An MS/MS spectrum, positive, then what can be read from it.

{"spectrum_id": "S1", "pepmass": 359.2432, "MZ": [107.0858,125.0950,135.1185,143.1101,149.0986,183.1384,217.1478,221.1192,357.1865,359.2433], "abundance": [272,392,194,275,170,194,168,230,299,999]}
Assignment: Best ion formula, uncertain: C19H35O6+. This ion alone may not settle the call. Much of the strong signal is not assigned to this ion. Retention time: 229 s.
